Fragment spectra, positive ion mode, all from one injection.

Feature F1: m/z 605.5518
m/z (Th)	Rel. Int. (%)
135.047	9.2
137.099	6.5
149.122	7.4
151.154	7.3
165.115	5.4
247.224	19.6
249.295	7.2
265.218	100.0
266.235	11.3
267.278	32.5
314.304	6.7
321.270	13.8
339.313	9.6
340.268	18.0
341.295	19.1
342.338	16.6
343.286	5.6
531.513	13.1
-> Ion formula C39H73O4+; adduct and structure open. This scan alone may not settle the call. Some main peaks are unassigned, so the spectrum may be mixed. Eluted at 1065 s.

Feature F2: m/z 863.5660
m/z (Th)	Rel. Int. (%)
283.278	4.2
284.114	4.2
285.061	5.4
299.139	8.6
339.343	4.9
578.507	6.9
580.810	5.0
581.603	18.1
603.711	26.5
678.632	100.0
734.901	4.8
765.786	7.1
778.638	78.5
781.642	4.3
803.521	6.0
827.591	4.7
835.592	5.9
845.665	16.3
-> Ion formula probably C45H84O13P+. This ion alone may not settle the call. Some main peaks are unassigned, so the spectrum may be mixed. Eluted at 1030 s.

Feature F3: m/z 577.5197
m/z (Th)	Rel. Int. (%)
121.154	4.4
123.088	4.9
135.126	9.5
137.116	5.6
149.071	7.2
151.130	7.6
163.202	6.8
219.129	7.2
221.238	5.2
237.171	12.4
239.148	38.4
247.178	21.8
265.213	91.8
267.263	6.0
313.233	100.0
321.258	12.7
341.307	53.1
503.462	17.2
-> Ion formula probably C37H69O4+. Some main peaks are unassigned, so the spectrum may be mixed. Eluted at 1060 s.

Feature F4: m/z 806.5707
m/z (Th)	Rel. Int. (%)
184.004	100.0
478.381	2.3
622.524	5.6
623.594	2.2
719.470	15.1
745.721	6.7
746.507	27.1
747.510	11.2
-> Ion formula probably C46H81NO8P+. Eluted at 1096 s.

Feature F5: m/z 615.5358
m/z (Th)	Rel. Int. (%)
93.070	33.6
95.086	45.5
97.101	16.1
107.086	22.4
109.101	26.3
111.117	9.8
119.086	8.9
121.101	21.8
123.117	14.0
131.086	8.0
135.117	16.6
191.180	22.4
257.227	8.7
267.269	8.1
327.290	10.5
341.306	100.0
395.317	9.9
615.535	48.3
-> Ion formula probably C40H71O4+. (p = 0.87). Eluted at 1069 s.

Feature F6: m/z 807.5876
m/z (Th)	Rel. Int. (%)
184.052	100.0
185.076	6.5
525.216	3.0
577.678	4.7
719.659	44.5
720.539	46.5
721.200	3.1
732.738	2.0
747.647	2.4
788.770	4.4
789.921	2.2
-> Likely the lipid PC 34:2;O2 (C42H80NO10P, [M+NH4]+). This scan alone may not settle the call. (p = 0.74). Eluted at 1044 s.

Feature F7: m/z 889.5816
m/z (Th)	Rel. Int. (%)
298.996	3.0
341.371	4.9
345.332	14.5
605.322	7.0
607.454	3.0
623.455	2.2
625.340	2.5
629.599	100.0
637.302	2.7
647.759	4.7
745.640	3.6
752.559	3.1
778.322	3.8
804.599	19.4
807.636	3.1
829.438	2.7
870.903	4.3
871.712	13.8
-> Tentatively the lipid PI 38:3 (C47H85O13P, [M+H]+). This scan alone may not settle the call. (p = 0.69). Eluted at 1086 s.

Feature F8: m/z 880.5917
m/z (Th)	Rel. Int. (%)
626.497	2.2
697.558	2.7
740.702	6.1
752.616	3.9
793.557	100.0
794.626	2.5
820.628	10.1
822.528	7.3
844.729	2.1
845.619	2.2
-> Tentatively the lipid PI 36:2 (C45H83O13P, [M+NH4]+). (p = 0.58). Eluted at 1060 s.

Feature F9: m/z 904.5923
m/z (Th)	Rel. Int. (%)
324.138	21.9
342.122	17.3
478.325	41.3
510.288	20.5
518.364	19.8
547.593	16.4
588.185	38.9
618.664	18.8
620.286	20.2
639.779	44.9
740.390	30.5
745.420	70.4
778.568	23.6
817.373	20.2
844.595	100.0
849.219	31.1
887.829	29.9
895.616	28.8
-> Ion formula probably C47H87NO13P+. Eluted at 1051 s.

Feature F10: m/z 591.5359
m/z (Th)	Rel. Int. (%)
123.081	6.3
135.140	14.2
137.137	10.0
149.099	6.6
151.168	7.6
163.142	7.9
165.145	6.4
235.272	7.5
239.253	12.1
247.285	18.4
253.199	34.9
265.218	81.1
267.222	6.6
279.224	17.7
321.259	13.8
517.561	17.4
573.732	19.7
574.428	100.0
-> Ion formula probably C38H71O4+. Some main peaks are unassigned, so the spectrum may be mixed. Eluted at 1079 s.

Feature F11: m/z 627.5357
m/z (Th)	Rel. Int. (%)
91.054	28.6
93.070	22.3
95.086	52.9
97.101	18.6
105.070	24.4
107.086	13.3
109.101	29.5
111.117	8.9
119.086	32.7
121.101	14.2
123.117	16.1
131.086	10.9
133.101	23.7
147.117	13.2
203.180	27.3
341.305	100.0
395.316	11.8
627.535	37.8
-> Ion formula probably C41H71O4+. Eluted at 1033 s.

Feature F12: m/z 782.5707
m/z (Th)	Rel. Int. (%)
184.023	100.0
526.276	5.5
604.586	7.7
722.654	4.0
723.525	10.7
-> Ion formula probably C44H81NO8P+. Eluted at 1082 s.

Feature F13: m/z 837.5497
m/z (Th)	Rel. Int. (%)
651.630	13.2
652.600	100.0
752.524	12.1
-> Ion formula probably C46H79NO10P+. The selected precursor is its M+1 isotope peak. Eluted at 1027 s.

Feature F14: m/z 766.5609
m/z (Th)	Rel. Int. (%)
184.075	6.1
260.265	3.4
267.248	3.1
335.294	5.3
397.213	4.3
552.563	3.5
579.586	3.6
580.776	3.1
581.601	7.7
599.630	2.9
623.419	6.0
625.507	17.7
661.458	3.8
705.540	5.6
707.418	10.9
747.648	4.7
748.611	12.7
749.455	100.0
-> Ion formula probably C40H81NO10P+. This scan alone may not settle the call. Some main peaks are unassigned, so the spectrum may be mixed. Eluted at 1045 s.

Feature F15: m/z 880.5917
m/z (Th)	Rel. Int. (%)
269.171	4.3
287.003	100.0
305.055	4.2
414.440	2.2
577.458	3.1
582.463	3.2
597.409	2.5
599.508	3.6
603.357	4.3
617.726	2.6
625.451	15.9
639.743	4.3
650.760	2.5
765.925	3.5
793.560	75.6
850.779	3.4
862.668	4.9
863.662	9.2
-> Tentatively the lipid PI 36:2 (C45H83O13P, [M+NH4]+). (p = 0.58). Eluted at 1025 s.

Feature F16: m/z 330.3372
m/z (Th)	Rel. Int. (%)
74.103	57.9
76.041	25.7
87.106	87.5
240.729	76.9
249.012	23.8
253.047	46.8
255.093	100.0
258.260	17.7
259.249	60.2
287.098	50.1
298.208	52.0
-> Ion formula probably C20H44NO2+. Some main peaks are unassigned, so the spectrum may be mixed. Eluted at 1076 s.

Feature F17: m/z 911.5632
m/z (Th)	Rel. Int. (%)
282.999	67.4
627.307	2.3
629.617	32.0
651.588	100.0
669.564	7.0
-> C47H85NaO13P+; most likely C47H85O13P as [M+Na]+. No structure assigned. This scan alone may not settle the call. (p = 0.75). Eluted at 1093 s.

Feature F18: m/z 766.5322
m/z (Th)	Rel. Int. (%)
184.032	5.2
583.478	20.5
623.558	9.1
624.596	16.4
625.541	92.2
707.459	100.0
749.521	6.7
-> Losses from the precursor: C3H9N to 707.459. Ion formula probably C43H75NO8P+. The selected precursor is its M+2 isotope peak. Eluted at 1091 s.

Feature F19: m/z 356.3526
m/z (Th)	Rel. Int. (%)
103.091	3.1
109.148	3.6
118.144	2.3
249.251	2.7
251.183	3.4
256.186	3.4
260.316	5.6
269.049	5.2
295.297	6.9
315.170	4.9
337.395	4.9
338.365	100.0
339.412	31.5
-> Ion formula C22H46NO2+; adduct and structure open. Some main peaks are unassigned, so the spectrum may be mixed. Eluted at 1066 s.

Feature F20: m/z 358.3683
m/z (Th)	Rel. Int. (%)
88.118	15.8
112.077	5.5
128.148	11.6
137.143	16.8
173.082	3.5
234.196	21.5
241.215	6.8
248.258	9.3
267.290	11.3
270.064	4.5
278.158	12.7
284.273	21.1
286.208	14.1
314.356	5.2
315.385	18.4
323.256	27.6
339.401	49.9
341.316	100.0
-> Ion formula probably C22H48NO2+. Eluted at 1074 s.

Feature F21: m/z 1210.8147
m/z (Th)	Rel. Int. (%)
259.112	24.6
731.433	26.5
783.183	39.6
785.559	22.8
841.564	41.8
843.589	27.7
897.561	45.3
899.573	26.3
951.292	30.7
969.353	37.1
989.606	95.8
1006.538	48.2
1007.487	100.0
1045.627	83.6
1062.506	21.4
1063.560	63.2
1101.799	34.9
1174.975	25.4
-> C61H109N11NaO12+; most likely C61H109N11O12 as [M+Na]+. No structure assigned. Some main peaks are unassigned, so the spectrum may be mixed. Eluted at 1024 s.

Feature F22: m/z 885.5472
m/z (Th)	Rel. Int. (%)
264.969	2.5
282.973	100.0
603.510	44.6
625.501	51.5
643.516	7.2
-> C45H83NaO13P+; most likely C45H83O13P as [M+Na]+. No structure assigned. This scan alone may not settle the call. (p = 0.75). Eluted at 1036 s.

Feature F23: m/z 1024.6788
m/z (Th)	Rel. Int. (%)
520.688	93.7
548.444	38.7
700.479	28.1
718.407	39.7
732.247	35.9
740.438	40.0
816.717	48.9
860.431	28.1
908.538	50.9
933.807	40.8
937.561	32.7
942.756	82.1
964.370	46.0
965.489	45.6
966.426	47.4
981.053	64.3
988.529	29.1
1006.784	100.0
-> Ion formula probably C52H98NO18+. This scan alone may not settle the call. Some main peaks are unassigned, so the spectrum may be mixed. Eluted at 1074 s.

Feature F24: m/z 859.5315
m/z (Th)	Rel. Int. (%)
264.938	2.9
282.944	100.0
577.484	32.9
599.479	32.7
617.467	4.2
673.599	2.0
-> Ion formula probably C43H81NaO13P+. This scan alone may not settle the call. Eluted at 1025 s.

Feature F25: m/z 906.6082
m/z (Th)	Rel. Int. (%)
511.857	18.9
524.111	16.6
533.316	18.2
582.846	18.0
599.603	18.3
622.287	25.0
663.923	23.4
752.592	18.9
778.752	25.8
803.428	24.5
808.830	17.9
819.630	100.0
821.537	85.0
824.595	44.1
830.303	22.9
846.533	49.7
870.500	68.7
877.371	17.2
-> Ion formula probably C47H89NO13P+. This scan alone may not settle the call. Some main peaks are unassigned, so the spectrum may be mixed. Eluted at 1083 s.

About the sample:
Sample origin: Homo sapiens
Mass spectrometer: LTQ Orbitrap Velos
Material: cells
Time: 48 h
Treatment: viral protein orf10 plasmid
Strain: HEK293T
Data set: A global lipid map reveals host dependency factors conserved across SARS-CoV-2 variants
